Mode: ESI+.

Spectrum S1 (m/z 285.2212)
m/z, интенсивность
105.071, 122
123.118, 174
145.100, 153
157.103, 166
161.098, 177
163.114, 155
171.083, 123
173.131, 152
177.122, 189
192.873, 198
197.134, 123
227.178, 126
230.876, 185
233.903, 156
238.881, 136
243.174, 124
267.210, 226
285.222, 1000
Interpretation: Tentative composition C20H29O+. Eluted at 2.9 min.
Fragment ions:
105.071 C8H9+ (C12H20O lost)
123.118 C9H15+ (C11H14O lost)
145.100 C11H13+ (C9H16O lost)
157.103 C12H13+ (C8H16O lost)
161.098 C11H13O+ (C9H16 lost)
173.131 C13H17+ (C7H12O lost)
197.134 C15H17+ (C5H12O lost)
227.178 C17H23+ (C3H6O lost)
243.174 C17H23O+ (C3H6 lost)
267.210 C20H27+ (H2O lost)
285.222 C20H29O+ precursor
Chance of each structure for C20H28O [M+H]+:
3,4-didehydro retinol, CC(C=CC1=C(C)C=CCC1(C)C)=CC=CC(C)=CCO: 0.23
C=C1CC2(CC)C(=O)CCC2C2CCC3=CCCCC3C12: 0.09
something else: 0.68

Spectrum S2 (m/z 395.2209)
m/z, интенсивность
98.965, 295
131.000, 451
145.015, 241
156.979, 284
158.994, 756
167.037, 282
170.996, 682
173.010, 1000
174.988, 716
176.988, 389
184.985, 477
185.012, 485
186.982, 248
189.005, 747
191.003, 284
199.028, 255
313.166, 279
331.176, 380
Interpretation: Reads as metal adduct ion. This scan alone may not settle the call. Eluted at 3.1 min.

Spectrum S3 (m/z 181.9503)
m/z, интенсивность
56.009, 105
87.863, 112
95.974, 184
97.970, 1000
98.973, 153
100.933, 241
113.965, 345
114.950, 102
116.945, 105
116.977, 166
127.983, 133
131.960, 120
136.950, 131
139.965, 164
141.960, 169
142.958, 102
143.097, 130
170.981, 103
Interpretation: Reads as inorganic or metal-containing ion. This scan alone may not settle the call. Eluted at 3.9 min.

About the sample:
Organism or sample type: Homo sapiens
Instrument: maXis
Study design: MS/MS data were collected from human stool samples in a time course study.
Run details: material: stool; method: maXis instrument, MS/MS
Dataset: Human Stool Study from Human Stool
Accession: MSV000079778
